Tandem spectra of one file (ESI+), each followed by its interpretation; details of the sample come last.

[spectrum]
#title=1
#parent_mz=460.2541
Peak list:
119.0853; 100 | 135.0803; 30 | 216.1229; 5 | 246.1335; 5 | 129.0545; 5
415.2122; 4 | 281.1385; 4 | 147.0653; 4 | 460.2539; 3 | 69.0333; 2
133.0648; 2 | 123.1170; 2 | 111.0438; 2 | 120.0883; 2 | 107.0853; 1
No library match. Candidate ion formulas, none certain: C22H38NO9+ 0.92. If C22H38NO9+: fragment formulas: 246.1335 C11H20NO5+, 216.1229 C10H18NO4+, 135.0803 C9H11O+, 129.0545 C6H9O3+, 119.0853 C9H11+. The spectrum may be mixed. Elutes at 0.9 min. CE 30.

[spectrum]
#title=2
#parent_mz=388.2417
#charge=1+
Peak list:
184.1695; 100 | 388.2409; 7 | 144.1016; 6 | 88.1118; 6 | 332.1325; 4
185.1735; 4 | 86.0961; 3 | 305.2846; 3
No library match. Formula: undetermined. Small ions: 144.1016 C7H14NO2+, 88.1118 C5H14N+. Elutes at 0.9 min. CE 30.

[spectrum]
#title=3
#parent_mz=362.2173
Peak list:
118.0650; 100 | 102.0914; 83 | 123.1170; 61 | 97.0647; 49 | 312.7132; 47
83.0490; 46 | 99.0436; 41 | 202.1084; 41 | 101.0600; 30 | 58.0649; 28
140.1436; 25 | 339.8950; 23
The ion is C17H32NO7+. A better scan would help confirm this. The spectrum may be mixed. Elutes at 0.9 min. CE 30.
Assigned peaks: 123.1170 C9H15+ | 101.0600 C5H9O2+ | 99.0436 C5H7O2+ | 97.0647 C6H9O+ | 83.0490 C5H7O+

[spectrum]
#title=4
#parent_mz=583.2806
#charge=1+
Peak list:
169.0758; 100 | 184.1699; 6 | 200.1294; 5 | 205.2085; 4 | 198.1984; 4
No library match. Candidate ion formulas, none certain: C35H39N2O6+ 0.30. Elutes at 0.9 min. CE 30.

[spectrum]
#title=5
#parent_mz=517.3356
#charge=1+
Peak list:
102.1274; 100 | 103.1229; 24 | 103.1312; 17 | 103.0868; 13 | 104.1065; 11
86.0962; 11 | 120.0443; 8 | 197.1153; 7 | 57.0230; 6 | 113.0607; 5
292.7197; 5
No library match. Formula: undetermined. Small ions: 104.1065 C5H14NO+, 103.1229 C5H15N2+, 103.0868 C4H11N2O+, 102.1274 C6H16N+, 86.0962 C5H12N+. Elutes at 0.9 min. CE 30.

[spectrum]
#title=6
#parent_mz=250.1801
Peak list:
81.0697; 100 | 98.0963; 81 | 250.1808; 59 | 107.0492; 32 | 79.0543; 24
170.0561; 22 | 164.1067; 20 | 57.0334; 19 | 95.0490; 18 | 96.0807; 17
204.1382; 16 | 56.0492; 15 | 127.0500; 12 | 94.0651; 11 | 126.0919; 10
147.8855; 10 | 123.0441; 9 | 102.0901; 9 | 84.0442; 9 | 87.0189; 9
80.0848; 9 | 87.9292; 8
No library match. Formula: undetermined. Mass differences fit C2H6O to 204.1382. Small ions: 164.1067 C10H14NO+, 123.0441 C7H7O2+, 107.0492 C7H7O+, 98.0963 C6H12N+, 96.0807 C6H10N+, 95.0490 C6H7O+, 94.0651 C6H8N+, 84.0442 C4H6NO+, 81.0697 C6H9+, 79.0543 C6H7+, 57.0334 C3H5O+, 56.0492 C3H6N+. Elutes at 0.9 min. CE 30.

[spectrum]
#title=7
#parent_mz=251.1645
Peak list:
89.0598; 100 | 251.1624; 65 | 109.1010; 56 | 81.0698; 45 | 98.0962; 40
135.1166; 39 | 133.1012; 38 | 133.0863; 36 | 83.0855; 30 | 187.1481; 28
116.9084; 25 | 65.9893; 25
Ion formula probably C15H23O3+. The spectrum may be mixed. Elutes at 0.9 min. CE 30.
Assigned peaks: 251.1624 C15H23O3+ (precursor) | 187.1481 C14H19+ loss of CH2O2 + H2O | 135.1166 C10H15+ | 133.1012 C10H13+ | 109.1010 C8H13+ | 83.0855 C6H11+ | 81.0698 C6H9+

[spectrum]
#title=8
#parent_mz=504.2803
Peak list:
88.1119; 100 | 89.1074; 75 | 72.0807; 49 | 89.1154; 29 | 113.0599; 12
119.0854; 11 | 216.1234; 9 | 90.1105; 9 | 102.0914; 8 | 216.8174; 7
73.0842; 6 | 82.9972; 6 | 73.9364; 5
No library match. Formula: undetermined. Small ions: 119.0854 C9H11+, 113.0599 C6H9O2+, 102.0914 C5H12NO+, 89.1074 C4H13N2+, 88.1119 C5H14N+, 72.0807 C4H10N+. The spectrum may be mixed. Elutes at 0.9 min. CE 30.

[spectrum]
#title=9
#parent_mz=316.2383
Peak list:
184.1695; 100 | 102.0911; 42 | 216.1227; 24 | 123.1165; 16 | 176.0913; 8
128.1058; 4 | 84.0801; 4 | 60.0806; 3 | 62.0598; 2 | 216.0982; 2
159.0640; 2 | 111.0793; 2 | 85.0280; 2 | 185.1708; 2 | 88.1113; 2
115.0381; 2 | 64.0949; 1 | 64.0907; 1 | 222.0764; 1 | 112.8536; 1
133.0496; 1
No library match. Candidate ion formulas, none certain: C19H30N3O+ 0.69. The first would be C19H29N3O as [M+H]+. If C19H30N3O+: fragments: 184.1695 C11H22NO+, 123.1165 C9H15+, 102.0911 C5H12NO+. The spectrum may be mixed. Elutes at 0.9 min. CE 30.

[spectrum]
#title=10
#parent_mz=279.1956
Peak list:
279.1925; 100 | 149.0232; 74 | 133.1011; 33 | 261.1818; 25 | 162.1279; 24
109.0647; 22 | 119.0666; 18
Ion formula probably C17H27O3+. Elutes at 0.9 min. CE 30.

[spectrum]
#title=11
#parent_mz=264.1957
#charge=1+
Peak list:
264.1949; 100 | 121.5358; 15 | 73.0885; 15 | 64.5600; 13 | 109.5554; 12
Ion formula probably C16H26NO2+. A better scan would help confirm this. Elutes at 0.9 min. CE 30.

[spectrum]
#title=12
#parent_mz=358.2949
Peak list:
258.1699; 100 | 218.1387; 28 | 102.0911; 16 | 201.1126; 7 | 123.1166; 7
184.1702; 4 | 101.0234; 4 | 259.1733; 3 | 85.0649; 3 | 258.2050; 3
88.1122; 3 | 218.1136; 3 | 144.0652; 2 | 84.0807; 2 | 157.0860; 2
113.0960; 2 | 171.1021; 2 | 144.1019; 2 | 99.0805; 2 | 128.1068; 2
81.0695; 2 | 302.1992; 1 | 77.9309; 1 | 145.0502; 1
Ion formula probably C20H40NO4+. The spectrum may be mixed. Elutes at 0.9 min. CE 30.
Assigned peaks: 258.1699 C13H24NO4+ | 218.1387 C10H20NO4+ | 201.1126 C10H17O4+ | 184.1702 C11H22NO+ | 123.1166 C9H15+ | 102.0911 C5H12NO+

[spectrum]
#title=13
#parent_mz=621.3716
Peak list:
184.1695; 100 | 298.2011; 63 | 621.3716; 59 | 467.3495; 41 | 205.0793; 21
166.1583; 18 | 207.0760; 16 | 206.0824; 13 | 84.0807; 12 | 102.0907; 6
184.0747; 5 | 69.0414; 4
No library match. Formula: undetermined. Small ions: 166.1583 C11H20N+, 102.0907 C5H12NO+, 84.0807 C5H10N+. Elutes at 0.9 min. CE 30.

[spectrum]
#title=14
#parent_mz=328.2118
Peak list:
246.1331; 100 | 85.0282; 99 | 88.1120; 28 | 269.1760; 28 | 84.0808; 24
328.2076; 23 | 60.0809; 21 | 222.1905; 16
Ion formula probably C17H30NO5+. Likely class: Fatty Acyls. The spectrum may be mixed. Elutes at 0.9 min. CE 30.
Assigned peaks: 328.2076 C17H30NO5+ (precursor) | 246.1331 C11H20NO5+ loss of C6H10 | 88.1120 C5H14N+ | 85.0282 C4H5O2+ | 84.0808 C5H10N+ | 60.0809 C3H10N+

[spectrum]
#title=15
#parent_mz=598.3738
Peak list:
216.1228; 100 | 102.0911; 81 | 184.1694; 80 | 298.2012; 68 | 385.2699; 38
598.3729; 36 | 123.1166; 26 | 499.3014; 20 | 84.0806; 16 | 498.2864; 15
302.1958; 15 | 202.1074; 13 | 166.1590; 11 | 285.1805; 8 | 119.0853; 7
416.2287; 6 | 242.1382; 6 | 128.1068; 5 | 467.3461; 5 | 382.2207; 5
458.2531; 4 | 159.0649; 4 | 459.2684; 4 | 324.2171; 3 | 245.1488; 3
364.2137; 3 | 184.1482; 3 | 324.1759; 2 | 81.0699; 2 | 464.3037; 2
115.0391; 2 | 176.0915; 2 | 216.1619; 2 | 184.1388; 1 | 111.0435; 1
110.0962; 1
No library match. Formula: undetermined. Small ions: 166.1590 C11H20N+, 123.1166 C9H15+, 119.0853 C9H11+, 102.0911 C5H12NO+, 84.0806 C5H10N+. Elutes at 1.0 min. CE 30.

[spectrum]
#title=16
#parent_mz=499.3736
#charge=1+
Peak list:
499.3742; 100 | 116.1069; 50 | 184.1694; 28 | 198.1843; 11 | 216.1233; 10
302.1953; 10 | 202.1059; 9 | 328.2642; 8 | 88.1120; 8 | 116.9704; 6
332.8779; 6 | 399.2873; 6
Ion C27H51N2O6+, likely [M+H]+ of C27H50N2O6; structure open. Elutes at 1.0 min. CE 30.
Assigned peaks: 499.3742 C27H51N2O6+ (precursor) | 302.1953 C15H28NO5+ | 216.1233 C10H18NO4+ | 198.1843 C12H24NO+ | 184.1694 C11H22NO+ | 116.1069 C6H14NO+ | 88.1120 C5H14N+

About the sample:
Organism or sample type: Caenorhabditis elegans
MS platform: Thermo Orbitrap ID-X Tribrid
Material: whole worms (day 1 adults)
Time: day 1 adult
Medium: NGM plates with OP50, 51 mM NaCl
Method: positive mode lipidomics, C18
Genotype: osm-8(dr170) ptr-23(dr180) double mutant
This injection: sample source: C.Elegans tissue
Title: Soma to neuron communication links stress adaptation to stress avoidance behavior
